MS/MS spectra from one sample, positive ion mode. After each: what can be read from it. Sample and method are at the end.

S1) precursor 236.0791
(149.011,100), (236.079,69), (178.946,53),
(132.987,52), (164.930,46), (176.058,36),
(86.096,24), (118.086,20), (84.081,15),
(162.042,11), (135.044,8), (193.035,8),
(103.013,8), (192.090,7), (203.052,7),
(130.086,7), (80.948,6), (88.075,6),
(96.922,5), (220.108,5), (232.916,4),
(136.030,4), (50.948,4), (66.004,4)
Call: Precursor loses C2H4O2 to 176.058. Small ions: 130.086 C6H12NO2+, 118.086 C5H12NO2+, 88.075 C4H10NO+, 86.096 C5H12N+, 84.081 C5H10N+. Commonly read as 86.096 (leucine or isoleucine immonium), 84.081 (lysine or pipecolate immonium), though other structures fit. Observed at 16 s.

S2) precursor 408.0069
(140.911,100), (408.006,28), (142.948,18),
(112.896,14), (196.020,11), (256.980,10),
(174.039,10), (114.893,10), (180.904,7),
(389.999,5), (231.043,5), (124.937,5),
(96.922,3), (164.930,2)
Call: Ion formula probably C10H13KN5NaO7P+. Another ion of the same compound would help confirm this. Some main peaks are unassigned, so the spectrum may be mixed. Observed at 17 s.

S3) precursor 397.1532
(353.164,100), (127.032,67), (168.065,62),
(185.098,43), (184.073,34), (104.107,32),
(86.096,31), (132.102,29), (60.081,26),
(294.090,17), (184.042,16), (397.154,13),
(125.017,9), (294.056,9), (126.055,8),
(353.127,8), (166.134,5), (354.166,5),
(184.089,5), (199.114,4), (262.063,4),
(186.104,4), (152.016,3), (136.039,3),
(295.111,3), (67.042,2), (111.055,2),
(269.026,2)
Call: Precursor loses CO2 to 353.164. Small ions: 168.065 C8H10NO3+, 166.134 C9H16N3+, 132.102 C6H14NO2+, 126.055 C6H8NO2+, 104.107 C5H14NO+, 86.096 C5H12N+, 60.081 C3H10N+. Commonly read as 104.107 (choline), though other structures fit. Formula candidates: C17H25N4O5S+ (score 0.18, explains 95%). Observed at 23 s.

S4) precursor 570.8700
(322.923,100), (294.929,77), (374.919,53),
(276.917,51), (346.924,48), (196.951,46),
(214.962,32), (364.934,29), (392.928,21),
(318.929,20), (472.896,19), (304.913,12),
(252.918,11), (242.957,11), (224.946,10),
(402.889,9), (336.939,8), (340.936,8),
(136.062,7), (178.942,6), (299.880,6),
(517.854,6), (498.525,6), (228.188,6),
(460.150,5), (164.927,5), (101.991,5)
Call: Likely inorganic or metal-containing ion. Confidence 0.65. Observed at 24 s.

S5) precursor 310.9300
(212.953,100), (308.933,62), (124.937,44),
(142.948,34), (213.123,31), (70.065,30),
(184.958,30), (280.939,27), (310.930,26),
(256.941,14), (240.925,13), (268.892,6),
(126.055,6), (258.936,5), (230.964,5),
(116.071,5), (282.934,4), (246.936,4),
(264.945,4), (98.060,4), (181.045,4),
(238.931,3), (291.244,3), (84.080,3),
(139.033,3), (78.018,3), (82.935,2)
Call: Likely inorganic or metal-containing ion. Confidence 0.80. Observed at 25 s.

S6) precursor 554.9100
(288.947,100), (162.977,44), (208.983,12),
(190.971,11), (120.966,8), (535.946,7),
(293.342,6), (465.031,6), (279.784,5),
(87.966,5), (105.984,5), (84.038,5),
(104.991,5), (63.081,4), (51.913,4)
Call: Likely inorganic or metal-containing ion. Confidence 0.65. Observed at 26 s.

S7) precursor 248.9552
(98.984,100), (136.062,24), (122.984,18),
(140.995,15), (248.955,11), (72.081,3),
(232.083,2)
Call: Ion formula probably C3H7O9P2+. Confidence 0.69. Observed at 26 s.
Structure candidates, most likely first: 1,3-Bisphosphoglyceric acid, O=C(OP(=O)(O)O)C(O)COP(=O)(O)O as [M+H-H2O]+ (0.08); 2,3-Bisphosphoglyceric acid, O=C(O)C(COP(=O)(O)O)OP(=O)(O)O as [M+H-H2O]+ (0.07); 2-[hydroxy(phosphonooxy)phosphoryl]oxyprop-2-enoic acid, C=C(OP(=O)(O)OP(=O)(O)O)C(=O)O as [M+H]+ (0.06); C=C(OP(=O)(O)O)C(=O)OP(=O)(O)O as [M+H]+ (in silico) (0.03); phosphono 3-hydroxy-2-phosphonooxypropanoate, O=C(OP(=O)(O)O)C(CO)OP(=O)(O)O as [M+H-H2O]+ (0.03); none of these (0.73)
Fragment ions: 98.984: H4O4P+ (C3H3O5P lost); 122.984: C2H4O4P+ (CH3O5P lost); 140.995: C2H6O5P+ (CHO4P lost); 248.955: C3H7O9P2+ (precursor)

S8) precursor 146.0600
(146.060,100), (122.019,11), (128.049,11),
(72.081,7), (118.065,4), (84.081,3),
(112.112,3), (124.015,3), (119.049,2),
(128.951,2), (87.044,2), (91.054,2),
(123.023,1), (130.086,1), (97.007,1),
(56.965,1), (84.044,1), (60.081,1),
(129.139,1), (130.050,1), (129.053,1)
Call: The ion is C9H8NO+. Observed at 27 s.

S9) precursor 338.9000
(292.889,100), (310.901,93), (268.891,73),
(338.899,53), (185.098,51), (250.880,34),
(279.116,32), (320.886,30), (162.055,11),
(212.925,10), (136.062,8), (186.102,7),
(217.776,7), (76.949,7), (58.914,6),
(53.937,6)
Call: Likely inorganic or metal-containing ion. Confidence 0.65. Observed at 28 s.

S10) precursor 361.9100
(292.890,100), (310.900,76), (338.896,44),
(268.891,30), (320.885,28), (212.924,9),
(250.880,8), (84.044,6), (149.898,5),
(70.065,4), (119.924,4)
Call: Likely inorganic or metal-containing ion. Confidence 0.80. Observed at 29 s.

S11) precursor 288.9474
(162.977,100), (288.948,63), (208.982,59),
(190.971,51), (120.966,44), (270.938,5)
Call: [M+Na]+ of C3H8O10P2; best candidate, uncertain: 2,3-Bisphosphoglyceric acid, O=C(O)C(COP(=O)(O)O)OP(=O)(O)O. Confidence 0.60. Observed at 29 s.
Structure candidates for C3H8O10P2 [M+Na]+, most likely first: 2,3-Bisphosphoglyceric acid, O=C(O)C(COP(=O)(O)O)OP(=O)(O)O (0.60); 1,3-Bisphosphoglyceric acid, O=C(OP(=O)(O)O)C(O)COP(=O)(O)O (0.24); O=C(O)C(O)COP(=O)(O)OP(=O)(O)O (0.04); phosphono 3-hydroxy-2-phosphonooxypropanoate, O=C(OP(=O)(O)O)C(CO)OP(=O)(O)O (0.04); none of these (0.08)
Fragment ions: 162.977: C2H5NaO5P+ (CH3O5P lost); 190.971: C3H5NaO6P+ (H3PO4 lost); 208.982: C3H7NaO7P+ (HPO3 lost); 270.938: C3H6NaO9P2+ (H2O lost); 288.948: C3H8NaO10P2+ (precursor)

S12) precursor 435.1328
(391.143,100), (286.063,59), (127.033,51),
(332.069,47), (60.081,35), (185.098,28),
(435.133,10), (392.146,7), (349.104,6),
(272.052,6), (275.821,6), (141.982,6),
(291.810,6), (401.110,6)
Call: Precursor loses CO2 to 391.143. Formula candidates: C19H23N4O6S+ (score 0.57, explains 80%). The first would be C19H22N4O6S as [M+H]+. Under C19H23N4O6S+: assigned ions: 391.143 C18H23N4O4S+, 332.069 C15H14N3O4S+, 286.063 C14H12N3O2S+, 272.052 C18H10NS+, 127.033 C5H7N2S+, 60.081 C3H10N+. Observed at 30 s.

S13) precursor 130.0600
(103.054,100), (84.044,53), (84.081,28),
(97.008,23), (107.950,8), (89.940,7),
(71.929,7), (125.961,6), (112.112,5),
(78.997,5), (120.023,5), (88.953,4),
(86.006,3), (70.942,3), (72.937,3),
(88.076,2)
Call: Small ions: 84.044 C4H6NO+. Commonly read as 84.044 (glutamate or glutamine fragment), though other structures fit. Observed at 30 s.

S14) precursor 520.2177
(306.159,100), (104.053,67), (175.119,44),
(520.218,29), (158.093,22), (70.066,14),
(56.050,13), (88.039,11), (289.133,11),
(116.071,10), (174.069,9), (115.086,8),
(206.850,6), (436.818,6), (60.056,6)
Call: Small ions: 116.071 C5H10NO2+, 115.086 C5H11N2O+, 88.039 C3H6NO2+, 70.066 C4H8N+, 56.050 C3H6N+. Observed at 31 s.

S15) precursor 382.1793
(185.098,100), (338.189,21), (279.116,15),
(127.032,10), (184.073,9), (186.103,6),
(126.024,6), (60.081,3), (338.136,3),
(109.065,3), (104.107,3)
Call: Likely metal adduct ion. Confidence 0.53. Observed at 31 s.

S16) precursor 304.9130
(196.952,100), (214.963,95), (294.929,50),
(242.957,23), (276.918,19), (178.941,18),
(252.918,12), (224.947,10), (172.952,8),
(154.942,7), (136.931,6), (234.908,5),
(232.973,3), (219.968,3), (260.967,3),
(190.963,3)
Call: Likely inorganic or metal-containing ion. Confidence 0.80. Observed at 33 s.

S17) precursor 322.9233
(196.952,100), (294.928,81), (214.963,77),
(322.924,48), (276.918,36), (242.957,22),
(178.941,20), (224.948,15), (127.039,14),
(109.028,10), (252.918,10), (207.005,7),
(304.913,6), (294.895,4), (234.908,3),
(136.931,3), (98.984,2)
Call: Likely inorganic or metal-containing ion. Confidence 0.80. Observed at 35 s.

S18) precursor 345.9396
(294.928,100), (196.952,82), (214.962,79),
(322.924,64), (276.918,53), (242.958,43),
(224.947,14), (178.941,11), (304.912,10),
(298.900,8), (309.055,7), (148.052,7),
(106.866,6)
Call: Likely inorganic or metal-containing ion. Confidence 0.80. Observed at 42 s.

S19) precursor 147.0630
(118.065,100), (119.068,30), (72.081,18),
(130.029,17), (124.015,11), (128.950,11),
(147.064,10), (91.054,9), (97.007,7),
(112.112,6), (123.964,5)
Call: Ion formula probably C9H8NO+. The selected precursor is its M+1 isotope peak. Confidence 0.81. Observed at 52 s.

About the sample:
Species: Mus musculus
Instrument: Q Exactive
Preparation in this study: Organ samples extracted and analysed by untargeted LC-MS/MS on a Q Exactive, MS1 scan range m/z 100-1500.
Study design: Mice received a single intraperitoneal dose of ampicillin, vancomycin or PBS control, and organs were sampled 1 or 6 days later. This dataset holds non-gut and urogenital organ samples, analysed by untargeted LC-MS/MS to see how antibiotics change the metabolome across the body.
This injection: material: blood; sex: female
Study: ABX 3D Mouse Plates 22-28
Keywords: 3DMouse
Accession: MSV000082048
